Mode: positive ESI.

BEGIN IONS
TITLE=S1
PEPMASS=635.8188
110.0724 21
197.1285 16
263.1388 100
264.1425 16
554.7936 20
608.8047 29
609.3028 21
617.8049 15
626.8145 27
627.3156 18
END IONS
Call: Not annotated. RT 3.8 min.

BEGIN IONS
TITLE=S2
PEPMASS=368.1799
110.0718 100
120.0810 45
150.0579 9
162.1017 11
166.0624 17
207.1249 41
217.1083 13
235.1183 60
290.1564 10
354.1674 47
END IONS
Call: Small ions: 120.0810 C8H10N+. RT 3.9 min.

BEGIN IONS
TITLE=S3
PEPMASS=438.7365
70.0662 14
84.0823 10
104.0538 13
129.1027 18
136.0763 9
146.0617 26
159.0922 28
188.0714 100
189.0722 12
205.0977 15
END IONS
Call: Small ions: 159.0922 C10H11N2+, 70.0662 C4H8N+. RT 4.1 min.

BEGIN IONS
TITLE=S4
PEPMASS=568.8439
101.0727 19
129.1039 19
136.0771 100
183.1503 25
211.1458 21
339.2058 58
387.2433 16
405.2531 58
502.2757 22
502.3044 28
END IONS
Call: Small ions: 136.0771 C8H10NO+. RT 4.4 min.

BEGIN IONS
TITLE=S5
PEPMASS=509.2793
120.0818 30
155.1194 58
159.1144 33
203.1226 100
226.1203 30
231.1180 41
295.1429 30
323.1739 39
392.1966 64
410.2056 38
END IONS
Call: Small ions: 155.1194 C8H15N2O+, 120.0818 C8H10N+. RT 4.4 min.

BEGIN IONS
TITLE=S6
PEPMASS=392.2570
86.0982 16
120.0820 100 C8H10N+
121.0846 7
233.1661 14 C14H21N2O+
234.1685 4
245.1875 6 C12H25N2O3+
END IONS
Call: [M+H]+ of C21H33N3O4; a weak lead is Phe-Ile-Leu, CCC(C)C(NC(=O)C(N)Cc1ccccc1)C(=O)NC(CC(C)C)C(=O)O or something close to it. Class: Polypeptides. Estimated probability 0.52. RT 4.3 min.

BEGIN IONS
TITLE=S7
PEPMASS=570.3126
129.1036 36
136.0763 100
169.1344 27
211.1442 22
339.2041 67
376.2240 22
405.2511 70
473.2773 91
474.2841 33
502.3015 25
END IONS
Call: Small ions: 129.1036 C6H13N2O+. RT 4.3 min.

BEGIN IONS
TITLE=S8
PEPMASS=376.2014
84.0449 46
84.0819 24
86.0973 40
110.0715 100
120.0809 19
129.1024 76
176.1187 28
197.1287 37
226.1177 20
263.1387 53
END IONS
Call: Small ions: 120.0809 C8H10N+, 86.0973 C5H12N+, 84.0819 C5H10N+, 84.0449 C4H6NO+. RT 3.7 min.

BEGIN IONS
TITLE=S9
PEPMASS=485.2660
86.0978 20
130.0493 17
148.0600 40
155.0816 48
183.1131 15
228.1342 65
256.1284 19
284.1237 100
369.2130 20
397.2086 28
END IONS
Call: Small ions: 86.0978 C5H12N+. RT 3.9 min.

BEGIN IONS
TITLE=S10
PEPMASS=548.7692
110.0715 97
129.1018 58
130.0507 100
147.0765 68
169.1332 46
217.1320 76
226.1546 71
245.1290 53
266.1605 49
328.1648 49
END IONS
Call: Small ions: 147.0765 C5H11N2O3+, 130.0507 C5H8NO3+. RT 4.0 min.

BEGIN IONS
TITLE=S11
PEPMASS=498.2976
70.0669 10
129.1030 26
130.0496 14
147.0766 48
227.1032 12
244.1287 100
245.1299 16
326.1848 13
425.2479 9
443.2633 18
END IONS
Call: Small ions: 147.0766 C5H11N2O3+. RT 3.5 min.

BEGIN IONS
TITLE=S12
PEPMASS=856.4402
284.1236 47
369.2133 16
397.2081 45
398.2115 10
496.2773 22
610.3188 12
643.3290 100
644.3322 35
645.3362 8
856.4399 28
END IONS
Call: Ion C37H62N9O14+, likely [M+H]+ of C37H61N9O14; structure open. Class: Carboxylic acids and derivatives. Estimated probability 0.85. RT 3.6 min.
Structure candidates for C37H61N9O14 [M+H]+, most likely first: CCC(C)C(NC(=O)C(CCC(=O)O)NC(=O)CNC(=O)C1CCCN1C(=O)C(NC(=O)C(N)CC(N)=O)C(C)C)C(=O)NC(C(=O)NC(CCC(=O)O)C(=O)O)C(C)C (in silico), p=7%; CC(C)CC(NC(=O)C(CCC(=O)O)NC(=O)CNC(=O)C1CCCN1C(=O)C(NC(=O)C(N)CC(N)=O)C(C)C)C(=O)NC(C(=O)NC(CCC(=O)O)C(=O)O)C(C)C (in silico), p=4%; not listed, p=89%

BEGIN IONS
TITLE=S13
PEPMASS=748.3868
136.0753 37 C8H10NO+
169.1341 28 C9H17N2O+
181.0974 20 C9H13N2O2+
197.1289 46 C10H17N2O2+
231.1711 20 C11H23N2O3+
292.1297 51
328.2224 100
421.1708 32
457.2651 20
748.3850 18 C35H54N7O11+ (precursor)
END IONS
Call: [M+H]+ of C35H53N7O11; a weak lead is CC(C)CC(NC(=O)C(NC(=O)C1CCCN1C(=O)C(CCC(=O)O)NC(=O)C(CCC(N)=O)NC(=O)C(N)Cc1ccc(O)cc1)C(C)C)C(=O)O or something close to it. Class: Carboxylic acids and derivatives. Estimated probability 0.52. RT 3.8 min.
Structure candidates for C35H53N7O11 [M+H]+, most likely first: CC(C)CC(NC(=O)C(NC(=O)C1CCCN1C(=O)C(CCC(=O)O)NC(=O)C(CCC(N)=O)NC(=O)C(N)Cc1ccc(O)cc1)C(C)C)C(=O)O, p=52%; not listed, p=48%

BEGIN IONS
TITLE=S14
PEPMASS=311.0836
92.0514 16
108.0457 33 C6H6NO+
154.0628 10 C8H10O3+•
155.0704 8 C8H11O3+
156.0130 40 C6H6NO2S+ from *S(=O)(=O)c1ccc(N)cc1
156.0783 100
173.0593 8
218.0245 9 C6H8N3O4S+ from *S(=O)(=O)Nc1cc(OC)nc(OC)n1
245.1055 13 C12H13N4O2+ (H2O2S lost)
311.0840 21 C12H15N4O4S+ (precursor)
END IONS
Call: [M+H]+ of C12H14N4O4S, probably Sulfadimethoxine, COc1cc(NS(=O)(=O)c2ccc(N)cc2)nc(OC)n1. Class: Benzene and substituted derivatives. Estimated probability 0.79. RT 4.3 min.
Structure candidates for C12H14N4O4S [M+H]+, most likely first: Sulfadimethoxine, COc1cc(NS(=O)(=O)c2ccc(N)cc2)nc(OC)n1, p=79%; sulphamoprine, COc1cc(OC)nc(NS(=O)(=O)c2ccc(N)cc2)n1, p=9%; Sulfadoxine, COc1ncnc(NS(=O)(=O)c2ccc(N)cc2)c1OC, p=5%; not listed, p=7%

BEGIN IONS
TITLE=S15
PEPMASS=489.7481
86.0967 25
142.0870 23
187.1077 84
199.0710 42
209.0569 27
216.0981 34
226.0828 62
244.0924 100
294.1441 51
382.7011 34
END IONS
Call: Small ions: 86.0967 C5H12N+. RT 3.6 min.

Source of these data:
Source given for the study: food fermentation metagenome
MS platform: maXis
Extract: ethanol
Method: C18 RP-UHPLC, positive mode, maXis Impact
Data set: GFOP - Food - Plate6 chocolate tea egg
